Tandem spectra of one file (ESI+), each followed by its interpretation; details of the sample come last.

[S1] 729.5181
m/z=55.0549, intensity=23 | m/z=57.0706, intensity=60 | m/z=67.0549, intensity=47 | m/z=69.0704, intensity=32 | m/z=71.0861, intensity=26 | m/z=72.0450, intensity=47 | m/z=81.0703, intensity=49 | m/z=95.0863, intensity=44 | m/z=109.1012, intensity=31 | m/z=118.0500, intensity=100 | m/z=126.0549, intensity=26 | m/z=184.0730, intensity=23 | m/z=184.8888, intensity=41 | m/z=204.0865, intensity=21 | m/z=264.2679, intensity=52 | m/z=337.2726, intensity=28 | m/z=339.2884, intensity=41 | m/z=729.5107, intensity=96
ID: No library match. No formula scored well. Small ions: 126.0549 C6H8NO2+, 118.0500 C4H8NO3+, 109.1012 C8H13+, 95.0863 C7H11+, 81.0703 C6H9+, 72.0450 C3H6NO+, 71.0861 C5H11+, 69.0704 C5H9+, 67.0549 C5H7+, 57.0706 C4H9+, 55.0549 C4H7+. RT 4.2 min.

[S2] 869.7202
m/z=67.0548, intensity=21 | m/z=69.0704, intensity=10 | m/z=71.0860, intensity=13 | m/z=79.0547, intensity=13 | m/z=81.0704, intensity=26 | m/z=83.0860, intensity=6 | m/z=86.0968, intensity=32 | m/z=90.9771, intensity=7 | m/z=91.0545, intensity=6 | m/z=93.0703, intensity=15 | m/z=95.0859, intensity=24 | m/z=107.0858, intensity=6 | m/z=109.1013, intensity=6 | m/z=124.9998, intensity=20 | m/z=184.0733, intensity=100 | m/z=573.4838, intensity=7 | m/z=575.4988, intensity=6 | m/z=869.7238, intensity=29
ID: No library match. No formula scored well. Small ions: 109.1013 C8H13+, 107.0858 C8H11+, 95.0859 C7H11+, 93.0703 C7H9+, 91.0545 C7H7+, 86.0968 C5H12N+, 83.0860 C6H11+, 81.0704 C6H9+, 79.0547 C6H7+, 71.0860 C5H11+, 69.0704 C5H9+, 67.0548 C5H7+. RT 4.2 min.

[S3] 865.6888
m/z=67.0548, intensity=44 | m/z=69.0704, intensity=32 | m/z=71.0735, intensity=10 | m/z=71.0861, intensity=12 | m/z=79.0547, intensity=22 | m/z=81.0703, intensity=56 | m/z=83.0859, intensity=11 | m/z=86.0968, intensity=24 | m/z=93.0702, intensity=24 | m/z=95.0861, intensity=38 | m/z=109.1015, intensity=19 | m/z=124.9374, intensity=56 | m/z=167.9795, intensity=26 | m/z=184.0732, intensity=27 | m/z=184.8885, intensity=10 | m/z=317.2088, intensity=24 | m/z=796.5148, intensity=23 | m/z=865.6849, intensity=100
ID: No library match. No formula scored well. Small ions: 109.1015 C8H13+, 95.0861 C7H11+, 93.0702 C7H9+, 86.0968 C5H12N+, 83.0859 C6H11+, 81.0703 C6H9+, 79.0547 C6H7+, 71.0861 C5H11+, 69.0704 C5H9+, 67.0548 C5H7+. RT 4.3 min.

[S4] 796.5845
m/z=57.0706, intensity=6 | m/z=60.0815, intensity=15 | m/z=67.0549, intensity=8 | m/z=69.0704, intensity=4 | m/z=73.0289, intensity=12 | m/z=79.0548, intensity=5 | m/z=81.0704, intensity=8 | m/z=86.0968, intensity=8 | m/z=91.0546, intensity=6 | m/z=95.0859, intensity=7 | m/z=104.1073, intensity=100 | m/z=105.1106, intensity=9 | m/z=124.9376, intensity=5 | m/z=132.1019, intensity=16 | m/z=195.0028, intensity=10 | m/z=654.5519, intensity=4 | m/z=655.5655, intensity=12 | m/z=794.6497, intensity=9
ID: A weak lead: PE 40:4, C45H82NO8P, [M+H]+. RT 4.3 min.
Fragment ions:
  57.0706 = C4H9+
  60.0815 = C3H10N+
  67.0549 = C5H7+
  69.0704 = C5H9+
  73.0289 = C3H5O2+
  79.0548 = C6H7+
  81.0704 = C6H9+
  86.0968 = C5H12N+
  91.0546 = C7H7+
  95.0859 = C7H11+
  104.1073 = C5H14NO+
  132.1019 = C6H14NO2+
  655.5655 = C43H75O4+

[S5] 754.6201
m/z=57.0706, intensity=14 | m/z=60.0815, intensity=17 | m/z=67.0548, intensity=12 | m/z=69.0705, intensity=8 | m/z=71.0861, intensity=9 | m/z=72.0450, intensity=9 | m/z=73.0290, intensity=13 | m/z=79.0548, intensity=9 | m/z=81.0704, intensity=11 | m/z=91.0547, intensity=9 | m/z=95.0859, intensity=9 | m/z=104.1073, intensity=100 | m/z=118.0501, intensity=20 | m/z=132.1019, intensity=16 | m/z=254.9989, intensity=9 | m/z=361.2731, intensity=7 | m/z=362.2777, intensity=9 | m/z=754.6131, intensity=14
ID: Best ion formula, uncertain: C44H84NO8+. RT 4.3 min.
Fragment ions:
  57.0706 = C4H9+
  60.0815 = C3H10N+
  67.0548 = C5H7+
  69.0705 = C5H9+
  71.0861 = C5H11+
  72.0450 = C3H6NO+
  73.0290 = C3H5O2+
  79.0548 = C6H7+
  81.0704 = C6H9+
  91.0547 = C7H7+
  95.0859 = C7H11+
  104.1073 = C5H14NO+
  118.0501 = C4H8NO3+
  132.1019 = C6H14NO2+
  361.2731 = C23H37O3+
  754.6131 = C44H84NO8+ precursor

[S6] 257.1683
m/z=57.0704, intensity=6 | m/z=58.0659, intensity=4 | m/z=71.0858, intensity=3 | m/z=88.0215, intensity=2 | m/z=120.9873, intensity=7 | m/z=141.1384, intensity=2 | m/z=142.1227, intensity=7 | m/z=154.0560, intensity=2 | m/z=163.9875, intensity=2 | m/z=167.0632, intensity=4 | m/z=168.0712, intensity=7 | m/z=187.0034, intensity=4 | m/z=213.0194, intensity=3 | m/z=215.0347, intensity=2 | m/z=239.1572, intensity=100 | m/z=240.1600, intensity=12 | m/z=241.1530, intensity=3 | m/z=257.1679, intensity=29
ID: Best ion formula, uncertain: C13H25N2OS+. RT 4.3 min.
Fragment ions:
  57.0704 = C4H9+
  58.0659 = C3H8N+
  142.1227 = C8H16NO+
  239.1572 = C13H23N2S+ loss of H2O
  257.1679 = C13H25N2OS+ precursor

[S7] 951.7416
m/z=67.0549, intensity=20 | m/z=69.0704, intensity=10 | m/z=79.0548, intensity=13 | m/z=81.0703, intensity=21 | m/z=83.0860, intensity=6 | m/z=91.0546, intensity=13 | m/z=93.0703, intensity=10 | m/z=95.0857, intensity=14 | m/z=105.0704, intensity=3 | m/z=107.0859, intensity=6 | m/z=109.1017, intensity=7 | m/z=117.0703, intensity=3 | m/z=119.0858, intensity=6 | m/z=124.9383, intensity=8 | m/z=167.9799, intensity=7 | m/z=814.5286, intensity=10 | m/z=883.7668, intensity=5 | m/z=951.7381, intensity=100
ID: Best ion formula, uncertain: C61H100NaO6+. RT 4.4 min.
Fragment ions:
  67.0549 = C5H7+
  69.0704 = C5H9+
  79.0548 = C6H7+
  81.0703 = C6H9+
  83.0860 = C6H11+
  91.0546 = C7H7+
  93.0703 = C7H9+
  95.0857 = C7H11+
  105.0704 = C8H9+
  107.0859 = C8H11+
  109.1017 = C8H13+
  117.0703 = C9H9+
  119.0858 = C9H11+
  951.7381 = C61H100NaO6+ precursor

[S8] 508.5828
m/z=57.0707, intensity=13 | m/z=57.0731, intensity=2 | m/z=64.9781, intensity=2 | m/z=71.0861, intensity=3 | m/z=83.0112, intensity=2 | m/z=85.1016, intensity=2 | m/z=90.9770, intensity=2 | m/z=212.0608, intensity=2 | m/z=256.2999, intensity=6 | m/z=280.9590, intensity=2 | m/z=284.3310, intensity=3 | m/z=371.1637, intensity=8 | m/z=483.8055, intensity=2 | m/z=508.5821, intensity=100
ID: Best ion formula, uncertain: C35H74N+. RT 4.4 min.
Fragment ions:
  57.0707 = C4H9+
  71.0861 = C5H11+
  85.1016 = C6H13+
  256.2999 = C17H38N+
  284.3310 = C19H42N+
  508.5821 = C35H74N+ precursor
Structure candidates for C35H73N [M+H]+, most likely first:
  N-hexadecyl-N-methyloctadecan-1-amine, CCCCCCCCCCCCCCCCCCN(C)CCCCCCCCCCCCCCCC, p=34%
  none of these, p=66%

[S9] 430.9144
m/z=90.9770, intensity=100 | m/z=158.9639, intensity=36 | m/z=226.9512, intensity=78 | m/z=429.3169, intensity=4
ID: Probably not a sample metabolite as such: salt cluster ion, C6H6O12Na7+. RT 4.5 min.

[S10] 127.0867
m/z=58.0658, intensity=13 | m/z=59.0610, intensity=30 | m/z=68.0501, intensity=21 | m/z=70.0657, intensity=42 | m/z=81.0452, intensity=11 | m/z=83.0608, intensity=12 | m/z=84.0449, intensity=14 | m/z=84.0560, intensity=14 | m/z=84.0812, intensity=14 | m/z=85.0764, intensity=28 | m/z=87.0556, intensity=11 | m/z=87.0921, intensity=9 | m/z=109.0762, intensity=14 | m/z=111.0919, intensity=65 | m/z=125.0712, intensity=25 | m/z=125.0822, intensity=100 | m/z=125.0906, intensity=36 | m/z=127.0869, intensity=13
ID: The ion is C6H11N2O+. RT 4.5 min.

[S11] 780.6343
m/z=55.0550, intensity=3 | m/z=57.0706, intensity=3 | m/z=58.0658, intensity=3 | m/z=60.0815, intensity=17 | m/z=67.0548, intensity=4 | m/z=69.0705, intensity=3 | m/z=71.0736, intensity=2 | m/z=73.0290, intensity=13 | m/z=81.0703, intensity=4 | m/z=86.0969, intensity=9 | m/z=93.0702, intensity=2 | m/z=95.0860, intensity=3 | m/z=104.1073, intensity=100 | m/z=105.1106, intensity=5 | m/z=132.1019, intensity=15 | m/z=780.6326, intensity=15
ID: Likely formula C46H86NO8 ([M]+, ion C46H86NO8+). RT 4.5 min.
Fragment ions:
  60.0815 = C3H10N+
  67.0548 = C5H7+
  73.0290 = C3H5O2+
  86.0969 = C5H12N+
  104.1073 = C5H14NO+
  132.1019 = C6H14NO2+
  780.6326 = C46H86NO8+ precursor

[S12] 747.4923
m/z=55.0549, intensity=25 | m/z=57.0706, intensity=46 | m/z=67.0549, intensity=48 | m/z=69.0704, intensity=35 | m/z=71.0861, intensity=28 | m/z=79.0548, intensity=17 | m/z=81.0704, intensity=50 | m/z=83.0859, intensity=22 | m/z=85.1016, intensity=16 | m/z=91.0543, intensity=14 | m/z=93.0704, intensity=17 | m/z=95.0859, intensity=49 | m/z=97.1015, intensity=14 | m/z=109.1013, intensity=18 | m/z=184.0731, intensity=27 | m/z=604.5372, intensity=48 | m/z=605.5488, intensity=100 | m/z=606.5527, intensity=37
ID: Best ion formula, uncertain: C41H73NaO8P+. The call may need more than this one scan. RT 4.6 min.
Fragment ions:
  55.0549 = C4H7+
  57.0706 = C4H9+
  67.0549 = C5H7+
  69.0704 = C5H9+
  71.0861 = C5H11+
  79.0548 = C6H7+
  81.0704 = C6H9+
  83.0859 = C6H11+
  85.1016 = C6H13+
  91.0543 = C7H7+
  93.0704 = C7H9+
  95.0859 = C7H11+
  97.1015 = C7H13+
  109.1013 = C8H13+
  184.0731 = C9H12O4+•

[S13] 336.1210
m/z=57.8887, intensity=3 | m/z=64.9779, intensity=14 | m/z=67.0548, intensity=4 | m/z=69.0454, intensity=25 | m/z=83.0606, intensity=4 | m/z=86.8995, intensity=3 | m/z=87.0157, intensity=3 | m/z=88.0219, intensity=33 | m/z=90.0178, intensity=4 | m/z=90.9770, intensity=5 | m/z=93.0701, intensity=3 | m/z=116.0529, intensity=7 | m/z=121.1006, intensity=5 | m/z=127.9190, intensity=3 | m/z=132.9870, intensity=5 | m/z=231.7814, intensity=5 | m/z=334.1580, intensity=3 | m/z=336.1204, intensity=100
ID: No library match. No formula scored well. Small ions: 93.0701 C7H9+, 83.0606 C4H7N2+, 69.0454 C3H5N2+, 67.0548 C5H7+. RT 4.6 min.

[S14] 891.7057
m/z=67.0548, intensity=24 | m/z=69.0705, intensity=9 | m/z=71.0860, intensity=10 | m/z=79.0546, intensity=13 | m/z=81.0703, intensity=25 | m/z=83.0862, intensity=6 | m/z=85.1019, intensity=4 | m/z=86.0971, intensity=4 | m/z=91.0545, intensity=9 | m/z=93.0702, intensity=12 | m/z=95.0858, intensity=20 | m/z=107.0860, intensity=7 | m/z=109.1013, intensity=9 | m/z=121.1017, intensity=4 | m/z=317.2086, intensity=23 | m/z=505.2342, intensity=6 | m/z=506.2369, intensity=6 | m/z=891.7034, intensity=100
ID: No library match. No formula scored well. Small ions: 121.1017 C9H13+, 109.1013 C8H13+, 107.0860 C8H11+, 95.0858 C7H11+, 93.0702 C7H9+, 91.0545 C7H7+, 86.0971 C5H12N+, 85.1019 C6H13+, 83.0862 C6H11+, 81.0703 C6H9+, 79.0546 C6H7+, 71.0860 C5H11+, 69.0705 C5H9+, 67.0548 C5H7+. Often a marker: 91.0545 (benzyl or tropylium), 86.0971 (leucine or isoleucine immonium); isomers are possible. RT 4.6 min.

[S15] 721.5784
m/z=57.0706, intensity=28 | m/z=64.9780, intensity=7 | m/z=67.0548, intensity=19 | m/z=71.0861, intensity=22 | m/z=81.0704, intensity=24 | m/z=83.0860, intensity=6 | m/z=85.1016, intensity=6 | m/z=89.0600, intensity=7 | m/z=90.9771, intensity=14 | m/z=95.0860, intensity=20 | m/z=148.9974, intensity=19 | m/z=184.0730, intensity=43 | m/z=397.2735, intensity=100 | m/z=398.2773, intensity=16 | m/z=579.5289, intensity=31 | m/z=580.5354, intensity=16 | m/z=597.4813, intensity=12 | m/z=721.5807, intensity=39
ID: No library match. No formula scored well. Small ions: 95.0860 C7H11+, 89.0600 C4H9O2+, 85.1016 C6H13+, 83.0860 C6H11+, 81.0704 C6H9+, 71.0861 C5H11+, 67.0548 C5H7+, 57.0706 C4H9+. RT 4.6 min.

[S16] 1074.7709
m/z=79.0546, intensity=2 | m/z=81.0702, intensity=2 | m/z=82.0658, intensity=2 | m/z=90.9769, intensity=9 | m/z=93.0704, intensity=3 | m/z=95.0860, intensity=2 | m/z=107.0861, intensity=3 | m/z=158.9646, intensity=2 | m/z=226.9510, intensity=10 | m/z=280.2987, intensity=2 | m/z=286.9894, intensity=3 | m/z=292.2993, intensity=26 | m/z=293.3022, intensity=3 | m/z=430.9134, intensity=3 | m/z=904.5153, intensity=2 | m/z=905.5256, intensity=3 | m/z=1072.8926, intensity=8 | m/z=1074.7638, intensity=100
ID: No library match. No formula scored well. Small ions: 107.0861 C8H11+, 95.0860 C7H11+, 93.0704 C7H9+, 82.0658 C5H8N+, 81.0702 C6H9+, 79.0546 C6H7+. RT 4.7 min.

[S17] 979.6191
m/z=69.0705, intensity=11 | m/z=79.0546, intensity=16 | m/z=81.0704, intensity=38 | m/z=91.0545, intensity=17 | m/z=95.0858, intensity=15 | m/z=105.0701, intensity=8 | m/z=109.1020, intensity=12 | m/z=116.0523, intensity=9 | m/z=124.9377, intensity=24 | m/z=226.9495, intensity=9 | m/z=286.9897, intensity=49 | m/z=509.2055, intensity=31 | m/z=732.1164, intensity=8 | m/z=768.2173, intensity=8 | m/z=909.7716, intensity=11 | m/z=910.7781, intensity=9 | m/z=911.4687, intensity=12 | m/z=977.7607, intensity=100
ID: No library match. No formula scored well. Small ions: 109.1020 C8H13+, 105.0701 C8H9+, 95.0858 C7H11+, 91.0545 C7H7+, 81.0704 C6H9+, 79.0546 C6H7+, 69.0705 C5H9+. Often a marker: 91.0545 (benzyl or tropylium); isomers are possible. RT 4.7 min.

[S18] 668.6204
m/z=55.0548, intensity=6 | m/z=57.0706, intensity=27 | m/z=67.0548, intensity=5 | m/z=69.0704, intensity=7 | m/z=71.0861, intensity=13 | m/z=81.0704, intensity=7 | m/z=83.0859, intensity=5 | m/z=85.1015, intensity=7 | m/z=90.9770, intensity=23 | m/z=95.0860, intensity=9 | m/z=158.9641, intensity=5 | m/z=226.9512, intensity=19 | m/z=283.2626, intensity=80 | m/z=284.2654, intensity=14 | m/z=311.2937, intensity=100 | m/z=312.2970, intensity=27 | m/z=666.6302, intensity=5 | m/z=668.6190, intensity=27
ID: The ion is C41H82NO5+. RT 4.7 min.

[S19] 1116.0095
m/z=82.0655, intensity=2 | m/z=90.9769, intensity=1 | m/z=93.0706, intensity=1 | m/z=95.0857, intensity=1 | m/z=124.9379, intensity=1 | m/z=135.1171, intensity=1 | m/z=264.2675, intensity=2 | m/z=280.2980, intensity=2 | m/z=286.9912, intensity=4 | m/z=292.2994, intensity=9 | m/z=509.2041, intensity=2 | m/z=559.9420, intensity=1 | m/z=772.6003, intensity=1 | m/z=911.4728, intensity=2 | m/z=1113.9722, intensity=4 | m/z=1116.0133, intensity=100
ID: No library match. No formula scored well. Small ions: 135.1171 C10H15+, 95.0857 C7H11+, 93.0706 C7H9+, 82.0655 C5H8N+. RT 4.7 min.

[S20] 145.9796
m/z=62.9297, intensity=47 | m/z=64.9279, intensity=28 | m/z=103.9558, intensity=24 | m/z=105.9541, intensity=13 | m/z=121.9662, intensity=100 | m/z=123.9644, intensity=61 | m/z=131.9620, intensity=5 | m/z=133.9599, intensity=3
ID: Likely inorganic or metal-containing ion. RT 4.7 min.

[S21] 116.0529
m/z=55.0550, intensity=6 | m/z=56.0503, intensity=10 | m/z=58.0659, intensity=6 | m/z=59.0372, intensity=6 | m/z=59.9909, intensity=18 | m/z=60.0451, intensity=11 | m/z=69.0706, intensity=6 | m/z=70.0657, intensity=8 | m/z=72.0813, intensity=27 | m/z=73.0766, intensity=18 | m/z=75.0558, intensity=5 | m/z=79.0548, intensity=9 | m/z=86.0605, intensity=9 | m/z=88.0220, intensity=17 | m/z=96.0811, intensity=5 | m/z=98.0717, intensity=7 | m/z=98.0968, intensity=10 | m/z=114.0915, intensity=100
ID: Likely formula C5H9NS ([M+H]+, ion C5H10NS+). Much of the strong signal is not assigned to this ion. RT 4.8 min.

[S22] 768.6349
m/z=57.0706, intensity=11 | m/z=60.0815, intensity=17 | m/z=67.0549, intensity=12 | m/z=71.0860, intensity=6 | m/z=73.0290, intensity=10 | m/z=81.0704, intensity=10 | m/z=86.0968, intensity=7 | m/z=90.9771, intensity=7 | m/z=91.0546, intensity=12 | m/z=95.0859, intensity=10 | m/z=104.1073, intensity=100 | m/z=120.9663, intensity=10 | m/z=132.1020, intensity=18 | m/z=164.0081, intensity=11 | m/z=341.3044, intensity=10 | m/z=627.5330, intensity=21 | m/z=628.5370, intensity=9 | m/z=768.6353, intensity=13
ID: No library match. No formula scored well. Small ions: 132.1020 C6H14NO2+, 104.1073 C5H14NO+, 95.0859 C7H11+, 91.0546 C7H7+, 86.0968 C5H12N+, 81.0704 C6H9+, 73.0290 C3H5O2+, 71.0860 C5H11+, 67.0549 C5H7+, 60.0815 C3H10N+, 57.0706 C4H9+. Often a marker: 104.1073 (choline); isomers are possible. RT 4.8 min.

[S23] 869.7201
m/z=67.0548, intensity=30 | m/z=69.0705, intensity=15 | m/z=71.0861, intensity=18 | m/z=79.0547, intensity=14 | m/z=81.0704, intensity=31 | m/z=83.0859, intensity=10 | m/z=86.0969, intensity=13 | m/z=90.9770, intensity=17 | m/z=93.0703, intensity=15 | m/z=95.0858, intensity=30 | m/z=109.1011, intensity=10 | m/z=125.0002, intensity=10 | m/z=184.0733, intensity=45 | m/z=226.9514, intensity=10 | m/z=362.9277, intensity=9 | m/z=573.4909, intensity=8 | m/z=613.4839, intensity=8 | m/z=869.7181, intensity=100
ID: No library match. No formula scored well. Small ions: 109.1011 C8H13+, 95.0858 C7H11+, 93.0703 C7H9+, 86.0969 C5H12N+, 83.0859 C6H11+, 81.0704 C6H9+, 79.0547 C6H7+, 71.0861 C5H11+, 69.0705 C5H9+, 67.0548 C5H7+. RT 4.8 min.

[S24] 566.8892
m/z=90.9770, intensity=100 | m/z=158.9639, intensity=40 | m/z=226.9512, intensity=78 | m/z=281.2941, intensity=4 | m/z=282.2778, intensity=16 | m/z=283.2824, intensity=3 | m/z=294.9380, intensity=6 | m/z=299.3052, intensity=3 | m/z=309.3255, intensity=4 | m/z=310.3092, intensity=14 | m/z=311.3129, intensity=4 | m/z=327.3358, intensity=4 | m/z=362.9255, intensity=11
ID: Probably not a sample metabolite as such: salt cluster ion, C8O8F12Na5+. RT 4.9 min.

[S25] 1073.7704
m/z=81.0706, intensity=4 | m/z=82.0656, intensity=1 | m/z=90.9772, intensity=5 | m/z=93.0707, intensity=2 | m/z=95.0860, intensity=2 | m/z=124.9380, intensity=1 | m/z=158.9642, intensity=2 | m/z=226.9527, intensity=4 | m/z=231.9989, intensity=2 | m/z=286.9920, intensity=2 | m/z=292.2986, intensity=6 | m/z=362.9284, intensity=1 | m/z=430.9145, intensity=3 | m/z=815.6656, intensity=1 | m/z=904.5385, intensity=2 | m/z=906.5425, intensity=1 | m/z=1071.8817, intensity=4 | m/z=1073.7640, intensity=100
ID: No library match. No formula scored well. Small ions: 95.0860 C7H11+, 93.0707 C7H9+, 82.0656 C5H8N+, 81.0706 C6H9+. RT 4.9 min.

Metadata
Acquired on: Q Exactive Plus
Run type: blank
Method: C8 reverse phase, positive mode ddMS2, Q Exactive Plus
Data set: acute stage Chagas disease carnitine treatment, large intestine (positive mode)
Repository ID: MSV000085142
